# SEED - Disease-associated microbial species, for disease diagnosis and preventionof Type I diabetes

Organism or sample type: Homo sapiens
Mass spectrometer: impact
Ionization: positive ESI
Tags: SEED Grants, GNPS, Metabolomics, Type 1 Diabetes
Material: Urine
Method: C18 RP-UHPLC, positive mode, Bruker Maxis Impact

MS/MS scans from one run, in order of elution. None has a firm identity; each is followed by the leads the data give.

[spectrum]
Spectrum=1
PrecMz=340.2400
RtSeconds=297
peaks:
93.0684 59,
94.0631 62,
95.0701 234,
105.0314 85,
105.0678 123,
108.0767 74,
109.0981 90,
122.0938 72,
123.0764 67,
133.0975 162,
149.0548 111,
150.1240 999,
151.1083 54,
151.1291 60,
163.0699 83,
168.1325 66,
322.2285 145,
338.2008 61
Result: Neutral losses: H2O to 322.2285.

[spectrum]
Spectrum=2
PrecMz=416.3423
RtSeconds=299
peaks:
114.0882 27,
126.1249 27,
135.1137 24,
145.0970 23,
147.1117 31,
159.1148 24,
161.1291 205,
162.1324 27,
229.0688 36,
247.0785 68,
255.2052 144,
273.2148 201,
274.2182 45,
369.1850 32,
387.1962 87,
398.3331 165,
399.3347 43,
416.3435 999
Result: Neutral losses: H2O to 398.3331.

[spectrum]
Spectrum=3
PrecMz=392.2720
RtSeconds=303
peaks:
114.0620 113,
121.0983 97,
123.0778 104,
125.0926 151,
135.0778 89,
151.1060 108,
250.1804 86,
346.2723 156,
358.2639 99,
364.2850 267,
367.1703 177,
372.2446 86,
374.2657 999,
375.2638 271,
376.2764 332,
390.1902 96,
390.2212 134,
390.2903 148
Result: By mass alone: 151.1060 C5H15N2O3+.

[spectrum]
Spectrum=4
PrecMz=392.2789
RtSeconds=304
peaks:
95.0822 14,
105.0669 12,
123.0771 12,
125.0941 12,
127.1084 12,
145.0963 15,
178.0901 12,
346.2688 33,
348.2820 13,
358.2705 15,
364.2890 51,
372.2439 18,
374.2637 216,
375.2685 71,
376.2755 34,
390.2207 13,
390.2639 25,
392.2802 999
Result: Ion formula probably C23H38NO4+. This scan alone may not settle the call.

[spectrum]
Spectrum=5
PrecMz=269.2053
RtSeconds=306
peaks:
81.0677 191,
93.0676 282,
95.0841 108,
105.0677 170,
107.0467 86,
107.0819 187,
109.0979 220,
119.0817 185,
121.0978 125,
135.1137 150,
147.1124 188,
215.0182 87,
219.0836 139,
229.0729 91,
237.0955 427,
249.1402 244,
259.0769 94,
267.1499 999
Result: Unknown.

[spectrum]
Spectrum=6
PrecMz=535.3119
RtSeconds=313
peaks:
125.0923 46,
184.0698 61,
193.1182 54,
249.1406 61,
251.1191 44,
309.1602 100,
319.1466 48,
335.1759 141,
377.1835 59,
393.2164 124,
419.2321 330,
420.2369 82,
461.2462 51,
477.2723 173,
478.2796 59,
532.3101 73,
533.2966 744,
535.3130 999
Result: Formula candidates: C27H43N4O7+ (score 0.14, explains 92%); C32H43N2O5+ (score 0.14, explains 88%).

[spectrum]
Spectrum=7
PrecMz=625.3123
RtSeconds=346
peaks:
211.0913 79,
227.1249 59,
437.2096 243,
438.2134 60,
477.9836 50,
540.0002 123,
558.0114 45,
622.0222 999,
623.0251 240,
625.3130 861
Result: Ion formula probably C30H50NaO12+. This scan alone may not settle the call. Some main peaks are unassigned, so the spectrum may be mixed.

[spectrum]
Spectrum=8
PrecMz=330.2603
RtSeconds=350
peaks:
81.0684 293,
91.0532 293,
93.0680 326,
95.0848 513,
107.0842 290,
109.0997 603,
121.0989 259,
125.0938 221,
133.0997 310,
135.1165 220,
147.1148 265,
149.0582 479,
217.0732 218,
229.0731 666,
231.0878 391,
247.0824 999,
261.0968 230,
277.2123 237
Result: Ion formula probably C18H36NO4+. This scan alone may not settle the call. Some main peaks are unassigned, so the spectrum may be mixed.

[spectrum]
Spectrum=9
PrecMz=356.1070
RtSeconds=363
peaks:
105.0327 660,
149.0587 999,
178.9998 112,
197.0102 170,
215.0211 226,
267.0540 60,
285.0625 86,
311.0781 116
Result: Formula candidates: C15H19FN3O4S+ (score 0.46, explains 94%).

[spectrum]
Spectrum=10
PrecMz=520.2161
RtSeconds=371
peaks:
105.0328 97 (C7H5O+),
149.0589 999 (C9H9O2+),
150.0619 120,
163.0744 49 (C10H11O2+),
184.0716 102,
193.0848 60 (C11H13O3+),
355.2139 43,
373.2264 82,
517.3121 176,
518.3173 77
Result: Ion C26H34NO10+, likely [M+NH4]+ of C26H30O10; structure open. Class: Benzene and substituted derivatives. This scan alone may not settle the call.
Possible structures for C26H30O10 [M+NH4]+ (probability): O=C(CCC(=O)OCCOCCOC(=O)c1ccccc1)OCCOCCOC(=O)c1ccccc1 (in silico) 0.19 | not listed 0.81

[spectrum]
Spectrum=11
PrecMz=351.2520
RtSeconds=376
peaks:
81.0710 314 (C6H9+),
93.0696 394 (C7H9+),
107.0858 590 (C8H11+),
109.0658 388 (C7H9O+),
109.1005 509 (C8H13+),
119.0859 355 (C9H11+),
151.1123 453 (C10H15O+),
161.1300 377,
165.1281 366 (C11H17O+),
179.1428 594 (C12H19O+),
215.0595 433,
233.0698 672,
247.0845 999,
261.2227 438 (C18H29O+),
277.2148 425 (C18H29O2+),
311.1865 754,
329.1979 648,
349.1965 542
Result: Ion formula probably C21H35O4+.
Possible structures (probability): Tetrahydrocorticosterone, CC12CC(O)C3C(CCC4CC(O)CCC43C)C1CCC2C(=O)CO as [M+H]+ 0.07 | Beta-Cortol, CC12CCC(O)CC1CCC1C2C(O)CC2(C)C1CCC2(O)C(O)CO as [M+H-H2O]+ 0.04 | not listed 0.89

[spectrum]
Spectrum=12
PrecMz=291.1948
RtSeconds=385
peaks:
81.0710 190 (C6H9+),
91.0530 128 (C7H7+),
95.0488 328 (C6H7O+),
95.0857 110 (C7H11+),
105.0709 109 (C8H9+),
109.0650 146 (C7H9O+),
109.1005 125 (C8H13+),
121.0993 112,
123.0460 160 (C7H7O2+),
133.1019 113 (C10H13+),
145.1026 139 (C11H13+),
149.0955 196 (C10H13O+),
151.1100 174,
165.0908 999 (C10H13O2+),
179.1429 458 (C12H19O+),
193.1210 322 (C12H17O2+),
217.0770 198,
291.1947 233 (C18H27O3+ precursor)
Result: Ion formula probably C18H27O3+.
Possible structures for C18H26O3 [M+H]+ (probability): oxabolone, CC12CCC3C4CCC(=O)C(O)=C4CCC3C1CCC2O 0.26 | not listed 0.74

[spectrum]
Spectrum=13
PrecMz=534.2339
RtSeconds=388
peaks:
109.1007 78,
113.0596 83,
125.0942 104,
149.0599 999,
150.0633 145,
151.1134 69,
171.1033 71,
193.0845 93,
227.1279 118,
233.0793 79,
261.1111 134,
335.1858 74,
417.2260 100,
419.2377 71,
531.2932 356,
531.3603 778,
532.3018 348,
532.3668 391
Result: Ion formula probably C27H36NO10+. This scan alone may not settle the call.

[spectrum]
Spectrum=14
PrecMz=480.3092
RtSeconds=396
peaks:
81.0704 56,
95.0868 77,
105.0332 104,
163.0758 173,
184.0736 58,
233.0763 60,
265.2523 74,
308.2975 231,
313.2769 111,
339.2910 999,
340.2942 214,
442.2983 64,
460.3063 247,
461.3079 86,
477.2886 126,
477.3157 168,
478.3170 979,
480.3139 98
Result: Composition C23H47NO7P+; not identified further. This scan alone may not settle the call.

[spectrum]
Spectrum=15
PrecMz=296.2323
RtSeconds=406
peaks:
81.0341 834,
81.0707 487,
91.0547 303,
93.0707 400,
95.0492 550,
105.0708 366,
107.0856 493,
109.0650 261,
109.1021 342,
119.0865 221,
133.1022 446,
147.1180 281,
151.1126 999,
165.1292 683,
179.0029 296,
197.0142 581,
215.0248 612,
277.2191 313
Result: Tentatively the lipid FA 18:3;O (C18H30O3, [M+H]+). The selected precursor is its M+1 isotope peak.

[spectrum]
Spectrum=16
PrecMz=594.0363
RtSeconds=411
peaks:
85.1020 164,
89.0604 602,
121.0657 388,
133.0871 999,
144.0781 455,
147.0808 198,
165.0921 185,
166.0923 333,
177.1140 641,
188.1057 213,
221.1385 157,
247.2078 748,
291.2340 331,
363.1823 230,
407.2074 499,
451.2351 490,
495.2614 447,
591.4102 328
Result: By mass alone: 89.0604 C4H9O2+, 85.1020 C6H13+. Possible markers: 89.0604 (polyethylene glycol unit).

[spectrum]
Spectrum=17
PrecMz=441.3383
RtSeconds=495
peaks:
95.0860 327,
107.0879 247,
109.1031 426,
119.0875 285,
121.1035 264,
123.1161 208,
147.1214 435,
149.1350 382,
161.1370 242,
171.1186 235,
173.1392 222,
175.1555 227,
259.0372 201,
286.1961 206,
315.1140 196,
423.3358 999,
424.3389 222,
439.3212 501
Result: By mass alone: 109.1031 C8H13+.

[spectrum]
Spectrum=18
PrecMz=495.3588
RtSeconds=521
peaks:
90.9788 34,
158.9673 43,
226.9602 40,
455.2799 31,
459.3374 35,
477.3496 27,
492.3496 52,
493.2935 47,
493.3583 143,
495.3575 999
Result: Neutral losses: H2O to 477.3496, 2 H2O to 459.3374.

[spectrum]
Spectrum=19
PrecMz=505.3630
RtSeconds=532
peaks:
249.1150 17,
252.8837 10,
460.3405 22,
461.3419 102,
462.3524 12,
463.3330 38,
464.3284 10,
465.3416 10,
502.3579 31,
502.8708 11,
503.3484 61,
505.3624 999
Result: Formula candidates: C29H49N2O5+ (score 0.17, explains 72%). Neutral losses: CH3NO to 460.3405.

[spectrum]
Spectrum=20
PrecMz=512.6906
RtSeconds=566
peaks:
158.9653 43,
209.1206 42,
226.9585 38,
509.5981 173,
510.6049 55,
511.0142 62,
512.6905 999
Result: Likely inorganic or metal-containing ion. This scan alone may not settle the call.

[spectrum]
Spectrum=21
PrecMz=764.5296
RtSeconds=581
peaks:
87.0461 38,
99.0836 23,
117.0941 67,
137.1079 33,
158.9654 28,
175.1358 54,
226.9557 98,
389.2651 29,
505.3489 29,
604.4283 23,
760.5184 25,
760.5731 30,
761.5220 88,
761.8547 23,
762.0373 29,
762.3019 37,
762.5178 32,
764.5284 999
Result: By mass alone: 87.0461 C4H7O2+.

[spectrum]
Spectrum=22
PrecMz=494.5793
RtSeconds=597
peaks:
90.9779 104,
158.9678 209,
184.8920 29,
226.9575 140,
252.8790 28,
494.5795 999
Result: Likely inorganic or metal-containing ion.

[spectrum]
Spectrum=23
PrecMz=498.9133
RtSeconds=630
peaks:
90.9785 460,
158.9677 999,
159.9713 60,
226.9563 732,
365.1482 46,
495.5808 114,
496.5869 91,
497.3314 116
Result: Likely inorganic or metal-containing ion.

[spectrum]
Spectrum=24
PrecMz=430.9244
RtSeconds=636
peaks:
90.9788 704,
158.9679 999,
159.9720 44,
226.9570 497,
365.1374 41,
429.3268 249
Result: Likely inorganic or metal-containing ion.

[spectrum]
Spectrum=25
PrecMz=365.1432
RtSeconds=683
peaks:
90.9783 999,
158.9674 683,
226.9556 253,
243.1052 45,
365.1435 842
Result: Formula candidates: C13H26NaO10+ (score 0.09, explains 83%).

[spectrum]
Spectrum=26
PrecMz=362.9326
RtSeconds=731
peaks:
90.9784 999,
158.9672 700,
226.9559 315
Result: Likely salt cluster ion: C2H9O10SNa6+.

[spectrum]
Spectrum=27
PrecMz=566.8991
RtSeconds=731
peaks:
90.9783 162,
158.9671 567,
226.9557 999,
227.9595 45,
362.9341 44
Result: Likely inorganic or metal-containing ion.
